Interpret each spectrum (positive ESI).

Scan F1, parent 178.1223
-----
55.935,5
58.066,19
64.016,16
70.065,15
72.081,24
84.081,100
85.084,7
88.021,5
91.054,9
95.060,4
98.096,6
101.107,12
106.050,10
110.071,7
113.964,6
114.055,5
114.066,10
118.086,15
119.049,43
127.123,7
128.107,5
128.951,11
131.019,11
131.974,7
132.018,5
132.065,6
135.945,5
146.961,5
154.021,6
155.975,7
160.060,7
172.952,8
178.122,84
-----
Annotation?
Tentative composition C11H16NO+. Elutes at 0.2 min.
Structure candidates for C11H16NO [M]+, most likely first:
- trimethyl-(4-methylbenzoyl)azanium, Cc1ccc(C(=O)[N+](C)(C)C)cc1: 10%
- (2-formylphenyl)methyl-trimethylazanium, C[N+](C)(C)Cc1ccccc1C=O: 5%
- something else: 85%
Peak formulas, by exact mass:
- 58.066 C3H8N+
- 70.065 C4H8N+
- 72.081 C4H10N+
- 84.081 C5H10N+ (loss of C6H6O)
- 91.054 C7H7+ (loss of C4H9NO)
- 98.096 C6H12N+ (loss of C5H4O)
- 119.049 C8H7O+ (loss of C3H9N)
- 128.107 C7H14NO+ (loss of C4H2)
- 178.122 C11H16NO+ (precursor)

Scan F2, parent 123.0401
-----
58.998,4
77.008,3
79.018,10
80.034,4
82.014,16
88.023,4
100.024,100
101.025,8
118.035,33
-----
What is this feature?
Probably not a sample metabolite as such: magnesium adduct ion, MgC4H7N2O+. Elutes at 0.2 min.

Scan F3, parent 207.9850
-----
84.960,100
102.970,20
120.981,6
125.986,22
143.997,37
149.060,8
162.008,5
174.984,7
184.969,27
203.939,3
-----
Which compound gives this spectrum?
Likely inorganic or metal-containing ion. Elutes at 0.2 min.

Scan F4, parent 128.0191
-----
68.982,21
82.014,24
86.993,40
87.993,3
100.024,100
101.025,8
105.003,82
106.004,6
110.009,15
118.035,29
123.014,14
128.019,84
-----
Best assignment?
Probably not a sample metabolite as such: magnesium adduct ion, MgC3H6NO3+. Elutes at 0.2 min.

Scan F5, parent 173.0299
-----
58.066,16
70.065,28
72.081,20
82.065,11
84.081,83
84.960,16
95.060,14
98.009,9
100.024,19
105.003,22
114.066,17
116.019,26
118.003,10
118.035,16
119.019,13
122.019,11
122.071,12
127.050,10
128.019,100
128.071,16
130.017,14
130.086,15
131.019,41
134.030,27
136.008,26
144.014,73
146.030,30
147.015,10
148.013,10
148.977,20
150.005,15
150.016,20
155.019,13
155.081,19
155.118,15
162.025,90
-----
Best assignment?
Likely inorganic or metal-containing ion. This scan alone may not settle the call. Elutes at 0.2 min.

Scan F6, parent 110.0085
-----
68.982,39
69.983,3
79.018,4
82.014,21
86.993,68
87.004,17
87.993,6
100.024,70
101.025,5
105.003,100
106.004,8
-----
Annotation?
Probably not a sample metabolite as such: magnesium adduct ion, MgC3H4NO2+. Elutes at 0.2 min.

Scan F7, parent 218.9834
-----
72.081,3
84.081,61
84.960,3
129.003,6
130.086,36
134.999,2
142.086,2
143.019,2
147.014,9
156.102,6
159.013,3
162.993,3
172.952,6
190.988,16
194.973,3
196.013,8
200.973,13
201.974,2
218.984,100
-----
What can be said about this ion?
Tentative composition C7H4N2NaO3S+. The call may need more than this one scan. Elutes at 0.2 min.

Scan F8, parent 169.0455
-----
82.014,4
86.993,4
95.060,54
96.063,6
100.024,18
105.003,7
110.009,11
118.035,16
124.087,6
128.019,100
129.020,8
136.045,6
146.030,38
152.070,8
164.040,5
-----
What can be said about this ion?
Probably not a sample metabolite as such: magnesium adduct ion, MgC5H9N2O3+. Elutes at 0.2 min.

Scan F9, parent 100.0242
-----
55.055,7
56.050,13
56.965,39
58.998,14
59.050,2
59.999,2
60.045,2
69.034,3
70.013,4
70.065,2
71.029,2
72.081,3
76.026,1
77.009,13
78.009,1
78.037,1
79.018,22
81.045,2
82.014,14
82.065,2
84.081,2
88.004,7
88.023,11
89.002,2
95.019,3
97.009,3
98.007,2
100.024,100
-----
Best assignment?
Probably not a sample metabolite as such: magnesium adduct ion, MgC2H6NO2+. Elutes at 0.3 min.

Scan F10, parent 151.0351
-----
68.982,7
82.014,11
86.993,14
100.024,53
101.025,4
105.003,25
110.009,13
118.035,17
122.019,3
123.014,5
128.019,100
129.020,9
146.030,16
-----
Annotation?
Probably not a sample metabolite as such: magnesium adduct ion, MgC5H7N2O2+. Elutes at 0.2 min.

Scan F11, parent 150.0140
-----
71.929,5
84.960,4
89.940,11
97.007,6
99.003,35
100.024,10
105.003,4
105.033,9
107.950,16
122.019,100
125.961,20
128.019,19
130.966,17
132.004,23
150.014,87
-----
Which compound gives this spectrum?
Precursor loses H2O to 132.004, CO to 122.019. Elutes at 0.2 min.

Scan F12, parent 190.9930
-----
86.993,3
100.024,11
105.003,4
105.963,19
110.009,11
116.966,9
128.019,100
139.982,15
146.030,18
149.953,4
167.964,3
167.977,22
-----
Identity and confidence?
Likely inorganic or metal-containing ion. This scan alone may not settle the call. Elutes at 0.2 min.

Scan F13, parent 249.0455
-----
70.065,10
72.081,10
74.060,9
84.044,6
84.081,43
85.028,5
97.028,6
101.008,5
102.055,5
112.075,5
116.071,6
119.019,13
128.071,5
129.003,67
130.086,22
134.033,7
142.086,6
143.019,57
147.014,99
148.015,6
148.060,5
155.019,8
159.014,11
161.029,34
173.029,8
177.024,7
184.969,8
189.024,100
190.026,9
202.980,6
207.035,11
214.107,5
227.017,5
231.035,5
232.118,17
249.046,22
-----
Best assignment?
Precursor loses C2H2O to 207.035, C2H4O2 to 189.024. Elutes at 0.3 min.

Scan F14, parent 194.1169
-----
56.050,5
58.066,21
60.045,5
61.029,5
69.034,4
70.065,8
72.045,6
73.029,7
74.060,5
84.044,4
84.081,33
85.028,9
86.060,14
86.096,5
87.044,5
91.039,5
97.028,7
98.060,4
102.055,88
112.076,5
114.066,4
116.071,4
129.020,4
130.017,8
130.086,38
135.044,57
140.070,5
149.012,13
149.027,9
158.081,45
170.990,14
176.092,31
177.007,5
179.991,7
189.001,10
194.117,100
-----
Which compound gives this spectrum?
Tentative composition C11H16NO2+. Elutes at 0.3 min.
Peak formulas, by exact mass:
- 56.050 C3H6N+
- 58.066 C3H8N+
- 60.045 C2H6NO+
- 61.029 C2H5O2+
- 69.034 C4H5O+
- 70.065 C4H8N+
- 72.045 C3H6NO+
- 73.029 C3H5O2+
- 74.060 C3H8NO+
- 84.044 C4H6NO+
- 84.081 C5H10N+
- 85.028 C4H5O2+
- 86.060 C4H8NO+
- 86.096 C5H12N+
- 87.044 C4H7O2+
- 97.028 C5H5O2+ (loss of C6H11N)
- 98.060 C5H8NO+ (loss of C6H8O)
- 102.055 C4H8NO2+ (loss of C7H8)
- 112.076 C6H10NO+ (loss of C5H6O)
- 116.071 C5H10NO2+ (loss of C6H6)
- 130.086 C6H12NO2+ (loss of C5H4)
- 135.044 C8H7O2+ (loss of C3H9N)
- 140.070 C7H10NO2+ (loss of C4H6)
- 194.117 C11H16NO2+ (precursor)

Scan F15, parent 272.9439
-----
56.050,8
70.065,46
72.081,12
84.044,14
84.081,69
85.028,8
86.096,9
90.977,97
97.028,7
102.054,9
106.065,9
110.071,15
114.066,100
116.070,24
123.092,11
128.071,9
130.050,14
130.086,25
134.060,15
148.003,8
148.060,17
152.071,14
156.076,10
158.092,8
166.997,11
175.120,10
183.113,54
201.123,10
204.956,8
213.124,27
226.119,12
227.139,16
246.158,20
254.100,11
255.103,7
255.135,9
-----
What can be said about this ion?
Likely inorganic or metal-containing ion. This scan alone may not settle the call. Elutes at 0.3 min.

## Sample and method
Species: Mus musculus
MS platform: Q Exactive
Preparation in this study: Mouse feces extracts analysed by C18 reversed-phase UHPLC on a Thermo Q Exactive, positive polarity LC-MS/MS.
Genotype: Fpr1 knockout
Material: feces
Medium: normal chow diet
Project: SEED - Fpr1
